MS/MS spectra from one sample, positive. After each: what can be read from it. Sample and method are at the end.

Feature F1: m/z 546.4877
81.070 | 0.034 C6H9+; 83.086 | 0.015 C6H11+; 85.066 | 0.011 C5H9O+; 93.070 | 0.020 C7H9+; 95.086 | 0.041 C7H11+; 97.102 | 0.011 C7H13+; 105.071 | 0.009 C8H9+; 107.086 | 0.015 C8H11+; 109.101 | 0.028 C8H13+; 119.087 | 0.012; 121.101 | 0.025; 123.117 | 0.015; 133.103 | 0.012; 135.117 | 0.021 C10H15+; 147.119 | 0.012; 149.134 | 0.014; 159.119 | 0.010; 161.135 | 0.009; 173.135 | 0.009; 175.149 | 0.006 C13H19+; 299.262 | 0.012; 447.355 | 0.008; 505.423 | 0.019; 546.486 | 1.000 C33H65NNaO3+ precursor
What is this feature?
Tentative composition C33H65NNaO3+. Another ion of the same compound would help confirm this. Confidence 0.53. RT = 9.7 min

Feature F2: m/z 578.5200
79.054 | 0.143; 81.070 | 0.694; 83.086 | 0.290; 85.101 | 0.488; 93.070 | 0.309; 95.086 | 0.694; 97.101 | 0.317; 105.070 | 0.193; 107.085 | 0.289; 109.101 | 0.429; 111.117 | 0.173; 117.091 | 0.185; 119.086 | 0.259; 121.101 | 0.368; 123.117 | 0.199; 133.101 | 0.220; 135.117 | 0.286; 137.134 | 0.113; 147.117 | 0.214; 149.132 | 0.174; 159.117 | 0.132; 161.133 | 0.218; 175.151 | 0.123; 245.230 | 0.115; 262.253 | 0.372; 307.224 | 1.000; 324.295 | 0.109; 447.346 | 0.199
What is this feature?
By mass alone: 161.133 C12H17+, 159.117 C12H15+, 149.132 C11H17+, 147.117 C11H15+, 135.117 C10H15+, 133.101 C10H13+, 119.086 C9H11+, 111.117 C8H15+, 109.101 C8H13+, 107.085 C8H11+, 105.070 C8H9+, 97.101 C7H13+, 95.086 C7H11+, 93.070 C7H9+, 85.101 C6H13+, 83.086 C6H11+, 81.070 C6H9+, 79.054 C6H7+. RT = 9.9 min

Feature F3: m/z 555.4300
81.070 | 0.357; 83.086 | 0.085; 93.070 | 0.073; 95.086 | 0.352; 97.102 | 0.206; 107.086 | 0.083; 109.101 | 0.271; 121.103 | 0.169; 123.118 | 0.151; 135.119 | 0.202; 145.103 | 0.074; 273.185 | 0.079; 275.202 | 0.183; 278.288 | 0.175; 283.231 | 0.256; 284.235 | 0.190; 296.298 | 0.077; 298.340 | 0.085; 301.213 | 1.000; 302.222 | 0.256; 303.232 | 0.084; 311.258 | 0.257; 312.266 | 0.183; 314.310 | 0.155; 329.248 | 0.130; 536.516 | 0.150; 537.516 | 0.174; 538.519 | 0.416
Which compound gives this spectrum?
By mass alone: 109.101 C8H13+, 107.086 C8H11+, 97.102 C7H13+, 95.086 C7H11+, 93.070 C7H9+, 83.086 C6H11+, 81.070 C6H9+. RT = 9.5 min

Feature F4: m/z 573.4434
79.055 | 0.016 C6H7+; 81.070 | 0.114 C6H9+; 83.086 | 0.042 C6H11+; 85.102 | 0.035 C6H13+; 93.071 | 0.040 C7H9+; 95.086 | 0.110 C7H11+; 97.102 | 0.045 C7H13+; 99.081 | 0.014 C6H11O+; 107.086 | 0.035 C8H11+; 109.101 | 0.076 C8H13+; 119.087 | 0.032; 121.101 | 0.060; 123.118 | 0.045; 131.086 | 0.014 C10H11+; 133.103 | 0.041; 135.118 | 0.060; 137.133 | 0.021 C10H17+; 147.118 | 0.040; 149.135 | 0.040; 163.150 | 0.015; 265.215 | 0.075; 266.224 | 0.031; 270.246 | 0.014; 283.230 | 0.026; 285.242 | 0.087 C17H33O3+; 313.279 | 0.070; 447.350 | 0.014 C28H47O4+; 573.447 | 1.000 C34H62NaO5+ precursor
Annotation?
Ion C34H62NaO5+, likely [M+Na]+ of C34H62O5; structure open. Class: Glycerolipids. Confidence 0.90. RT = 9.5 min

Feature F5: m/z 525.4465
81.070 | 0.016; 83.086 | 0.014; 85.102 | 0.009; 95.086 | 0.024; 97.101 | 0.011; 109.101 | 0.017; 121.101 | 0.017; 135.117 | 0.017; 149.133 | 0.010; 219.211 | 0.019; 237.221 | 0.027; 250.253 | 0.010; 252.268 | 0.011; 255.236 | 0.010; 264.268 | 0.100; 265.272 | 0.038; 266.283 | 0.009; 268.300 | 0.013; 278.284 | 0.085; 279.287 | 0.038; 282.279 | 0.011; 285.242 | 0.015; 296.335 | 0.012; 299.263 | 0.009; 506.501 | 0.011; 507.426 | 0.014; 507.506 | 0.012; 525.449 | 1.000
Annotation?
By mass alone: 149.133 C11H17+, 135.117 C10H15+, 109.101 C8H13+, 97.101 C7H13+, 95.086 C7H11+, 85.102 C6H13+, 83.086 C6H11+, 81.070 C6H9+. RT = 9.6 min

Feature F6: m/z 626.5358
79.054 | 0.223 C6H7+; 81.070 | 0.823 C6H9+; 83.086 | 0.477 C6H11+; 85.101 | 0.228 C6H13+; 93.070 | 0.308 C7H9+; 95.086 | 0.967 C7H11+; 97.101 | 0.385 C7H13+; 107.086 | 0.242 C8H11+; 109.101 | 0.548 C8H13+; 111.117 | 0.168 C8H15+; 121.101 | 0.484; 123.117 | 0.305; 135.117 | 0.317 C10H15+; 137.133 | 0.157 C10H17+; 147.117 | 0.148 C11H15+; 149.132 | 0.178 C11H17+; 311.257 | 0.693 C19H35O3+; 312.260 | 0.149; 313.273 | 1.000 C19H37O3+; 337.273 | 0.229 C21H37O3+; 339.289 | 0.574 C21H39O3+; 355.284 | 0.273 C21H39O4+; 474.314 | 0.189; 559.430 | 0.202; 591.496 | 0.330 C37H67O5+ loss of H2O + NH3; 592.500 | 0.185; 593.512 | 0.273; 610.592 | 0.710
Which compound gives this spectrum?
Tentative composition C37H72NO6+. RT = 9.5 min

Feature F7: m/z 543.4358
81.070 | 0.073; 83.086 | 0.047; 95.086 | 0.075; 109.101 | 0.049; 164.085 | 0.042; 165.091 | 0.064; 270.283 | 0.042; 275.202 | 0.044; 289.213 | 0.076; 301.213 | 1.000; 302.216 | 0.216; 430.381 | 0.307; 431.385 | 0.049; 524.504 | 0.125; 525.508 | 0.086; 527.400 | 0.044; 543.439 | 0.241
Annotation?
By mass alone: 95.086 C7H11+, 81.070 C6H9+. Candidate ion formulas, none certain: C30H59N2O6+ (62% of fragment height). RT = 9.8 min

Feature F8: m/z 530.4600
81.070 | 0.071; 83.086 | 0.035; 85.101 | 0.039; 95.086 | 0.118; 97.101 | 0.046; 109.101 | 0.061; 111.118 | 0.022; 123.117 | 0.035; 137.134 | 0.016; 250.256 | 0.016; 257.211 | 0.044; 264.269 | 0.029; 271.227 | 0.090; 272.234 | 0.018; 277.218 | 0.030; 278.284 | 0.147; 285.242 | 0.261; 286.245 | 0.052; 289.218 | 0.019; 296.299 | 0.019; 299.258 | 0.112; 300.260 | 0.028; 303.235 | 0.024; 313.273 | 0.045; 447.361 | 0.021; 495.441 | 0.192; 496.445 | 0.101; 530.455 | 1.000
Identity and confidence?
By mass alone: 111.118 C8H15+, 109.101 C8H13+, 97.101 C7H13+, 95.086 C7H11+, 85.101 C6H13+, 83.086 C6H11+, 81.070 C6H9+. Candidate ion formulas, none certain: C34H60NO3+ (80% of fragment height). RT = 9.7 min

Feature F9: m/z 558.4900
79.055 | 0.013 C6H7+; 81.070 | 0.088 C6H9+; 83.086 | 0.025 C6H11+; 85.077 | 0.011; 91.055 | 0.019 C7H7+; 93.070 | 0.038 C7H9+; 95.086 | 0.069 C7H11+; 97.102 | 0.020 C7H13+; 105.071 | 0.019; 107.086 | 0.045 C8H11+; 109.101 | 0.074 C8H13+; 119.087 | 0.031; 121.101 | 0.060; 123.118 | 0.030; 131.086 | 0.008 C10H11+; 133.103 | 0.022; 135.117 | 0.044 C10H15+; 137.133 | 0.010 C10H17+; 145.103 | 0.008; 147.118 | 0.029; 149.134 | 0.028; 159.119 | 0.021; 161.134 | 0.020; 163.150 | 0.008; 251.202 | 0.008 C16H27O2+; 280.264 | 0.009 C18H34NO+; 525.460 | 0.010; 558.486 | 1.000 C34H65NNaO3+ precursor
What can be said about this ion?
Probably Cer 34:2;O2, C34H65NO3, as [M+Na]+. Another ion of the same compound would help confirm this. Confidence 0.86. RT = 9.5 min

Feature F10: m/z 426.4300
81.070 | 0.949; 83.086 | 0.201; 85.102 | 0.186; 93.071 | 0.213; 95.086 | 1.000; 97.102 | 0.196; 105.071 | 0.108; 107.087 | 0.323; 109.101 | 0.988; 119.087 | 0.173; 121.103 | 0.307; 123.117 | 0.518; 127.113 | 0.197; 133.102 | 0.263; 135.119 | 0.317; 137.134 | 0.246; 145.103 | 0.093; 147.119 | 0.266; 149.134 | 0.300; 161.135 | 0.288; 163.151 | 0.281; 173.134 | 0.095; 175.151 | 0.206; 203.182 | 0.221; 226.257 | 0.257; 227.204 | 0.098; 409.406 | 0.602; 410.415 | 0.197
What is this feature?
Candidate ion formulas, none certain: C27H56NO2+ (45% of fragment height). If C27H56NO2+: assigned ions: 409.406 C27H53O2+, 119.087 C9H11+, 109.101 C8H13+, 105.071 C8H9+, 97.102 C7H13+, 95.086 C7H11+, 93.071 C7H9+, 85.102 C6H13+, 83.086 C6H11+, 81.070 C6H9+. RT = 9.9 min

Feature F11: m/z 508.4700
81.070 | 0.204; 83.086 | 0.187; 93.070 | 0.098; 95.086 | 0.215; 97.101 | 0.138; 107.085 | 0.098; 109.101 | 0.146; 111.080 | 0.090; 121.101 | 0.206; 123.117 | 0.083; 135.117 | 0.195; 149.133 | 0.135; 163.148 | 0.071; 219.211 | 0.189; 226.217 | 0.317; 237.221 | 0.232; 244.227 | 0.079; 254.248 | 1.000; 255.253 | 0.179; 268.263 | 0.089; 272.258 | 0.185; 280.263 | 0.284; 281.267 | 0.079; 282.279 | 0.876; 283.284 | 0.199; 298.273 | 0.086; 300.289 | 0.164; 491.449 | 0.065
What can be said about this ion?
By mass alone: 163.148 C12H19+, 149.133 C11H17+, 135.117 C10H15+, 109.101 C8H13+, 107.085 C8H11+, 97.101 C7H13+, 95.086 C7H11+, 93.070 C7H9+, 83.086 C6H11+, 81.070 C6H9+. Candidate ion formulas, none certain: C32H62NO3+ (91% of fragment height). RT = 9.7 min

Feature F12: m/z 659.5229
81.071 | 0.041 C6H9+; 83.086 | 0.028 C6H11+; 85.102 | 0.011 C6H13+; 95.087 | 0.056 C7H11+; 97.102 | 0.018 C7H13+; 109.102 | 0.061; 121.102 | 0.016; 123.118 | 0.010; 135.118 | 0.014 C10H15+; 167.122 | 0.010; 267.236 | 0.040; 295.177 | 0.009; 313.278 | 0.014; 319.229 | 0.035 C20H31O3+; 321.239 | 0.131 C18H34NaO3+; 322.249 | 0.017; 323.259 | 0.018 C20H35O3+; 339.295 | 0.033; 347.257 | 0.072; 375.257 | 0.012; 377.273 | 0.039; 378.278 | 0.010; 467.373 | 0.091; 468.383 | 0.018; 472.662 | 0.009; 511.352 | 0.009; 618.065 | 0.010; 659.522 | 1.000 C39H72NaO6+ precursor
What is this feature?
Tentative composition C39H72NaO6+. Confidence 0.56. RT = 9.8 min.
Structure candidates for C39H72O6 [M+Na]+, most likely first: CCCCCCCCC1OC1CCCCCCCC(=O)OCC(C)OC(=O)CCCCCCCC1OC1CCCCCCCC 0.10 | CCCCCCCCC=CCCCCCCCC(=O)OCC(COO)OC(=O)CCCCCCCC=CCCCCCCCC 0.06 | something else 0.84

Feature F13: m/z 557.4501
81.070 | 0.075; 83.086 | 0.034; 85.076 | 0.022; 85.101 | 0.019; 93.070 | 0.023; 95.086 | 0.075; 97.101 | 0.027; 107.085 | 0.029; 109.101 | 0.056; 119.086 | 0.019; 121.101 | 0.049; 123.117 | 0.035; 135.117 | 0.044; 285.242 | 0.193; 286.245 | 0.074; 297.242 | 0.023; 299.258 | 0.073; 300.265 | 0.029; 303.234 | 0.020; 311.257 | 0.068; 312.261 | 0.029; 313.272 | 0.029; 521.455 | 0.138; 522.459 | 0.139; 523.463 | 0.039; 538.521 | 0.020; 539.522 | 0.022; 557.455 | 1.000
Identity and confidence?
By mass alone: 135.117 C10H15+, 119.086 C9H11+, 109.101 C8H13+, 107.085 C8H11+, 97.101 C7H13+, 95.086 C7H11+, 93.070 C7H9+, 85.101 C6H13+, 85.076 C4H9N2+, 83.086 C6H11+, 81.070 C6H9+. RT = 9.8 min

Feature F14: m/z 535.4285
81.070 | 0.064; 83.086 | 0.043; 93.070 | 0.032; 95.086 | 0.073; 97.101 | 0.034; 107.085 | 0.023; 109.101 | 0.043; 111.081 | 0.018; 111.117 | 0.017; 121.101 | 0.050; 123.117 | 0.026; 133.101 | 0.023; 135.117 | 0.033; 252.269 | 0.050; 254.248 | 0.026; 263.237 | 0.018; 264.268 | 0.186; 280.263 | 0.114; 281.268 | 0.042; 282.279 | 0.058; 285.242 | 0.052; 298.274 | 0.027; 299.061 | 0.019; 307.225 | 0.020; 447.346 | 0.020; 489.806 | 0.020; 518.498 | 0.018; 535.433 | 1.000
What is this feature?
By mass alone: 135.117 C10H15+, 133.101 C10H13+, 111.117 C8H15+, 109.101 C8H13+, 107.085 C8H11+, 97.101 C7H13+, 95.086 C7H11+, 93.070 C7H9+, 83.086 C6H11+, 81.070 C6H9+. RT = 9.8 min

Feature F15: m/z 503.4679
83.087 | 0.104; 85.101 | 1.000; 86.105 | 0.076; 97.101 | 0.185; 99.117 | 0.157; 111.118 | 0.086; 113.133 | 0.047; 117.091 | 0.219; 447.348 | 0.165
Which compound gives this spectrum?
Candidate ion formulas, none certain: C30H63O5+ (65% of fragment height). The first would be C30H62O5 as [M+H]+. If C30H63O5+: assigned ions: 117.091 C6H13O2+, 113.133 C8H17+, 99.117 C7H15+, 97.101 C7H13+, 85.101 C6H13+, 83.087 C6H11+. RT = 9.7 min

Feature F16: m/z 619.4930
81.070 | 0.057 C6H9+; 83.086 | 0.052 C6H11+; 85.077 | 0.017; 85.102 | 0.019 C6H13+; 89.060 | 0.034; 95.085 | 0.083 C7H11+; 97.102 | 0.036 C7H13+; 107.086 | 0.019 C8H11+; 109.102 | 0.050; 119.087 | 0.015 C9H11+; 121.102 | 0.038; 135.118 | 0.037; 149.134 | 0.034; 227.203 | 0.036; 241.217 | 0.097 C15H29O2+; 269.247 | 0.074 C17H33O2+; 293.214 | 0.056; 294.215 | 0.017; 299.261 | 0.017; 307.223 | 0.108 C17H32NaO3+; 308.231 | 0.032; 321.240 | 0.078 C18H34NaO3+; 327.293 | 0.015; 363.255 | 0.019; 397.164 | 0.015; 453.225 | 0.036; 509.291 | 0.051; 619.492 | 1.000 C36H68NaO6+ precursor
Best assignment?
Tentative composition C36H68NaO6+. Confidence 0.51. RT = 9.6 min

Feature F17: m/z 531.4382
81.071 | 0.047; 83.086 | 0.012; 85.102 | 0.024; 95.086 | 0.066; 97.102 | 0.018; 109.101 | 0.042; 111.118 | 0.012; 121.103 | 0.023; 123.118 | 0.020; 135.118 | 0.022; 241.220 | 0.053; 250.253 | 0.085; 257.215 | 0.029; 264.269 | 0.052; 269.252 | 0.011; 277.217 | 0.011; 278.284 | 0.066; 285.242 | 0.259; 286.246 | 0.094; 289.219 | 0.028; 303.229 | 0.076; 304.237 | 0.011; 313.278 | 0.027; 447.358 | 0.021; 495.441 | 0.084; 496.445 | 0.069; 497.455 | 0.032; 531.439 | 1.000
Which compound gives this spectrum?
By mass alone: 135.118 C10H15+, 109.101 C8H13+, 97.102 C7H13+, 95.086 C7H11+, 85.102 C6H13+, 81.071 C6H9+. RT = 9.8 min

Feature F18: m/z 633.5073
81.070 | 0.056 C6H9+; 83.086 | 0.027 C6H11+; 85.102 | 0.019 C6H13+; 91.055 | 0.016 C7H7+; 93.070 | 0.029 C7H9+; 95.086 | 0.062 C7H11+; 97.102 | 0.022 C7H13+; 105.071 | 0.016 C8H9+; 107.087 | 0.021 C8H11+; 109.101 | 0.039 C8H13+; 119.087 | 0.023; 121.101 | 0.034; 123.118 | 0.022; 135.118 | 0.026; 203.180 | 0.025 C15H23+; 269.231 | 0.019; 287.242 | 0.015; 293.208 | 0.023 C16H30NaO3+; 311.257 | 0.080; 312.262 | 0.034; 313.274 | 0.044 C19H37O3+; 321.240 | 0.295 C18H34NaO3+; 322.243 | 0.061; 361.280 | 0.017; 377.266 | 0.087 C21H38NaO4+; 378.272 | 0.026; 447.356 | 0.018; 633.506 | 1.000 C37H70NaO6+ precursor
Identity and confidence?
Ion C37H70NaO6+, likely [M+Na]+ of C37H70O6; structure open. Class: Glycerolipids. Confidence 0.94. RT = 9.7 min

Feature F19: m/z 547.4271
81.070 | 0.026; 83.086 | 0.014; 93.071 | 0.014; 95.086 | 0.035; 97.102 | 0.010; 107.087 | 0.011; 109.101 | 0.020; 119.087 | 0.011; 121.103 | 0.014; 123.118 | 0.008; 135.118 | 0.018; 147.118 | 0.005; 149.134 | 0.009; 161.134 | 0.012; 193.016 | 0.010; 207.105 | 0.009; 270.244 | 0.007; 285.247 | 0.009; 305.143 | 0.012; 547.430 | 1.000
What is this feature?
By mass alone: 147.118 C11H15+, 109.101 C8H13+, 107.087 C8H11+, 97.102 C7H13+, 95.086 C7H11+, 93.071 C7H9+, 83.086 C6H11+, 81.070 C6H9+. RT = 9.6 min

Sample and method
Organisms in the study include: Homo sapiens, Propionibacterium acnes
Acquired on: Q Exactive
Preparation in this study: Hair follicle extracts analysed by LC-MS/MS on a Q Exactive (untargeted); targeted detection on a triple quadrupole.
Study design: Hair follicle extracts were analysed to detect propimycin, a cyclic peptide potentially produced by Propionibacterium acnes in skin pores. Untargeted LC-MS was combined with targeted analysis. Samples include patient follicle extracts, colony samples, blanks and standards.
Dataset: hair follicles propimycin detection
